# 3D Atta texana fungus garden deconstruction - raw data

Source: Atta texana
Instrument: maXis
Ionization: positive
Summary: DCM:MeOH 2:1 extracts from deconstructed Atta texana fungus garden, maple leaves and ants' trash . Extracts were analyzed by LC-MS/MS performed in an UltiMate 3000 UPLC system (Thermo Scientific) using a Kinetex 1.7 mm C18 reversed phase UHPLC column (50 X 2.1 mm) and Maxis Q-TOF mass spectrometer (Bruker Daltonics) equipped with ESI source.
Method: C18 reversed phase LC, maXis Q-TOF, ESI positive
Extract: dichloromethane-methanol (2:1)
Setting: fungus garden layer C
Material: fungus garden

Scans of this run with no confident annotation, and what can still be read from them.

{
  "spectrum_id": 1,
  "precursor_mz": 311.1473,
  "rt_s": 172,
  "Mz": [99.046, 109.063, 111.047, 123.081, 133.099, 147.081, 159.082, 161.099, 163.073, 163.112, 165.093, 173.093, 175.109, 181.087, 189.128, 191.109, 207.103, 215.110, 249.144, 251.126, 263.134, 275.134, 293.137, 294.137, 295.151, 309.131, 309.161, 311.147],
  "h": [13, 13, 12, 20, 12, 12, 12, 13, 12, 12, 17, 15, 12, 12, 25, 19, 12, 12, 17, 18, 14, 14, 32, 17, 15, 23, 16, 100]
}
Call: Tentative composition C14H24NaO6+. This scan alone may not settle the call.

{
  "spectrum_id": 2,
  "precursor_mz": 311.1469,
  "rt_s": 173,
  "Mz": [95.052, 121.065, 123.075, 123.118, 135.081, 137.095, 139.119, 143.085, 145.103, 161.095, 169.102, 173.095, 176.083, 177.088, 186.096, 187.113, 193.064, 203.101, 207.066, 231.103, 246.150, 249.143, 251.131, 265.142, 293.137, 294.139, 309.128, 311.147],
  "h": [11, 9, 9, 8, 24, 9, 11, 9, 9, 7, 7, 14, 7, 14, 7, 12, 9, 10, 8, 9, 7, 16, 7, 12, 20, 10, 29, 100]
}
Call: Tentative composition C14H24NaO6+. This scan alone may not settle the call.

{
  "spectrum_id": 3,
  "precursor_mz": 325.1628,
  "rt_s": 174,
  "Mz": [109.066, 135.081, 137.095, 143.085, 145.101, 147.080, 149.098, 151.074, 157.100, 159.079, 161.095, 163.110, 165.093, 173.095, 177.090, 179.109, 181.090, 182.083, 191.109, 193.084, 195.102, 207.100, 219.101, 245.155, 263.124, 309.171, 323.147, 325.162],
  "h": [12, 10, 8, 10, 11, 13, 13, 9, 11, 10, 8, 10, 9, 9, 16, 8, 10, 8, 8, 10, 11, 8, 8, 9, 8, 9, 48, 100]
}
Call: Tentative composition C15H26NaO6+. This scan alone may not settle the call.

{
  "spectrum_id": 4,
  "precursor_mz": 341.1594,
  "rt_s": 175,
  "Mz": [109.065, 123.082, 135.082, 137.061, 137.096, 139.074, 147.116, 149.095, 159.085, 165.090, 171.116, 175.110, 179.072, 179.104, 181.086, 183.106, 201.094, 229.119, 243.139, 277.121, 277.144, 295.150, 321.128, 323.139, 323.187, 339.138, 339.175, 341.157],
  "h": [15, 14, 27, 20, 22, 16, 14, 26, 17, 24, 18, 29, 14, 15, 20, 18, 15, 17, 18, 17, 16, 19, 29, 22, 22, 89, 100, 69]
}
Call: Tentative composition C17H25O7+. This scan alone may not settle the call.

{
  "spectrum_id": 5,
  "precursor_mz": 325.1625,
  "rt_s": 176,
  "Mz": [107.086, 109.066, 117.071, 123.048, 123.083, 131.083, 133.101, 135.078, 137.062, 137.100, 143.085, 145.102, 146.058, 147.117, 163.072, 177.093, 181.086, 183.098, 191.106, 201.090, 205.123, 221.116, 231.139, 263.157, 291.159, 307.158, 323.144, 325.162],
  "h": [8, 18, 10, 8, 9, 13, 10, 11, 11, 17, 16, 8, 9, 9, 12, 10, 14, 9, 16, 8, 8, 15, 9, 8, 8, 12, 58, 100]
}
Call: Tentative composition C15H26NaO6+. This scan alone may not settle the call.

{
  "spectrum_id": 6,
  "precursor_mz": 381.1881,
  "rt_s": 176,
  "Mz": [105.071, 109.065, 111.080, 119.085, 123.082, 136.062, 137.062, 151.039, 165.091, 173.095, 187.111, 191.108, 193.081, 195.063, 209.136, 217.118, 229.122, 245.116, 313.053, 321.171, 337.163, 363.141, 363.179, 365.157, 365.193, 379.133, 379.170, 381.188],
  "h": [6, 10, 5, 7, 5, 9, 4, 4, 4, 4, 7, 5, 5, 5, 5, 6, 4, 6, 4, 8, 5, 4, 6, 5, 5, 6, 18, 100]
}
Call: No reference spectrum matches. Formula: undetermined. Mass differences fit H2O to 363.179. Fragments with one fitting formula: 109.065 C7H9O+.

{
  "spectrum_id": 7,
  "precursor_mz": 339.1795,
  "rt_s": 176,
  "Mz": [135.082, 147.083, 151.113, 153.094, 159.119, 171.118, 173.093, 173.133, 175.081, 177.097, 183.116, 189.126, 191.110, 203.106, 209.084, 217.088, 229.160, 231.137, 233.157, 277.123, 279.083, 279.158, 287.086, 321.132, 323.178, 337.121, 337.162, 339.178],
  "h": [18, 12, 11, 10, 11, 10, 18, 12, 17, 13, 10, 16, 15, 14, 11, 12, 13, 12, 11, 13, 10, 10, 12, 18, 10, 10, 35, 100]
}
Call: Tentative composition C18H27O6+. This scan alone may not settle the call.

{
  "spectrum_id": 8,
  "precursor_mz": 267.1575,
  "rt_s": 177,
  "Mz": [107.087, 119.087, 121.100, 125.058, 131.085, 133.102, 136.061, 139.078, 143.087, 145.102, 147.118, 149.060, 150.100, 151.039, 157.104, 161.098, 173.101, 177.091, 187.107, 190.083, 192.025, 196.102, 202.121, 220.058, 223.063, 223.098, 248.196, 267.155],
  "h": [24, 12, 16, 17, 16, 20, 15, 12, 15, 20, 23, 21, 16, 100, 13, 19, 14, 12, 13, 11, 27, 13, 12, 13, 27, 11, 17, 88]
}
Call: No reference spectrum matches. Formula: undetermined. Mass differences fit C6H10O4 to 121.100. Fragments with one fitting formula: 131.085 C10H11+.

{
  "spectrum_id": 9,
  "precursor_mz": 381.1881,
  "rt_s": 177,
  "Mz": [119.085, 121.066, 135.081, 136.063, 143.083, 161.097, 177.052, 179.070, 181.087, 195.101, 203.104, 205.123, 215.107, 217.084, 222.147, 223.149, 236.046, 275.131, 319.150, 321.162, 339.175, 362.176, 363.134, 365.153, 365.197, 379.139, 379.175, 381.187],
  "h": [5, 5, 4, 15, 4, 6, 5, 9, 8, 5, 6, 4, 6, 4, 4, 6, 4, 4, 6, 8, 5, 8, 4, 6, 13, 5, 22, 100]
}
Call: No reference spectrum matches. Formula: undetermined. Fragments with one fitting formula: 135.081 C9H11O+, 119.085 C9H11+.

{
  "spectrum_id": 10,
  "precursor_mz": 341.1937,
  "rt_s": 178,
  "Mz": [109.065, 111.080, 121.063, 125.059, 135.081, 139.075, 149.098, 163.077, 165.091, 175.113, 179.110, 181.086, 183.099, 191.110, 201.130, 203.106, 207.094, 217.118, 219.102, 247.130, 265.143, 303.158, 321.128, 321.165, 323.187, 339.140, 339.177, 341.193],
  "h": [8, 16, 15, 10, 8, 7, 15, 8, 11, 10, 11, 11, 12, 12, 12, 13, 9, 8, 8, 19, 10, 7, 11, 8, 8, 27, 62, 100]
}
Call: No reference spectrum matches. Formula: undetermined. Fragments with one fitting formula: 135.081 C9H11O+, 111.080 C7H11O+, 109.065 C7H9O+.

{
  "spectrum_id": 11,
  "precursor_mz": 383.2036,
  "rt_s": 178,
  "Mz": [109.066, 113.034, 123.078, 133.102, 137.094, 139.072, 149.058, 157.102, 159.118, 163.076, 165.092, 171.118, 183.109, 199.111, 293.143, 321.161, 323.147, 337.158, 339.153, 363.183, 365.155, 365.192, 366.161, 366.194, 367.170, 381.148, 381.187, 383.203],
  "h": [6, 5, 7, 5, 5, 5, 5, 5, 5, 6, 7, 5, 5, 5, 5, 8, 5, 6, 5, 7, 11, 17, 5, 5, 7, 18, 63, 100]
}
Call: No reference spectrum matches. Candidate ion formulas, none certain: C16H27N6O5+, score 0.09. Mass differences fit H2O to 365.192. Fragments with one fitting formula: 157.102 C12H13+, 113.034 C4H5N2O2+.

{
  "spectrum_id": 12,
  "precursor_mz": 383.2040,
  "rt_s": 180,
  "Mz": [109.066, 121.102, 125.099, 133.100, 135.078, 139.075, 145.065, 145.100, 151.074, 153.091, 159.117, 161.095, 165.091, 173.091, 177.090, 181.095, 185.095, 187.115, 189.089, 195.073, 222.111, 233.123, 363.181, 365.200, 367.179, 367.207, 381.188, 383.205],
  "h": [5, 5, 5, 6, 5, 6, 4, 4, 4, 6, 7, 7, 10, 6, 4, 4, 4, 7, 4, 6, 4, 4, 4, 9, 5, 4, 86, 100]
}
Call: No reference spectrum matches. Formula: undetermined. Fragments with one fitting formula: 173.091 C7H13N2O3+, 159.117 C12H15+, 153.091 C9H13O2+.

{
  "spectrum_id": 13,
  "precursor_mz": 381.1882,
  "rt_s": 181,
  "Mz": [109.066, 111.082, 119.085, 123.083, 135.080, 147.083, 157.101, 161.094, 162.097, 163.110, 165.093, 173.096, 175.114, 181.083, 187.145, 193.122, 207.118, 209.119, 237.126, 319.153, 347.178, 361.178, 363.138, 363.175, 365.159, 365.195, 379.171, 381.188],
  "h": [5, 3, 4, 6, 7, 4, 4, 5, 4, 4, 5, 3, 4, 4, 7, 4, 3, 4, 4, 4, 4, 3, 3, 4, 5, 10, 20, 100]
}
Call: Tentative composition C18H30NaO7+. Another ion of the same compound would help confirm this.

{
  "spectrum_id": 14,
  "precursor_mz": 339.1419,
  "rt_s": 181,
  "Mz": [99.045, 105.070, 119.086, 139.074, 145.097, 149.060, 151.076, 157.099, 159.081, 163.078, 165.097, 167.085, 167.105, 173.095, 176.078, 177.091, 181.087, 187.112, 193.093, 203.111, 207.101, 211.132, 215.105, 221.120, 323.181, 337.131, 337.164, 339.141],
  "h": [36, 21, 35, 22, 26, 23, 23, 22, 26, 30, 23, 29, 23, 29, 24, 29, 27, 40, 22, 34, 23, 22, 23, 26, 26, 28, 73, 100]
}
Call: Tentative composition C15H24NaO7+. This scan alone may not settle the call.

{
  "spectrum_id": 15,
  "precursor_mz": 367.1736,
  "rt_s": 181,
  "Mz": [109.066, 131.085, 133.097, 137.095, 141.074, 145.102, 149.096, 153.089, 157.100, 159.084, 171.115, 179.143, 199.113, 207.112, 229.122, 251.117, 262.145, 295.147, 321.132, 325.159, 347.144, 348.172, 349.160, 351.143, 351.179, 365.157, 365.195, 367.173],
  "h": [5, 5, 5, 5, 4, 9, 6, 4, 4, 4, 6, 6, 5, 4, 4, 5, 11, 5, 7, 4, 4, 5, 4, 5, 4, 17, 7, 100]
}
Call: Tentative composition C19H27O7+. This scan alone may not settle the call.
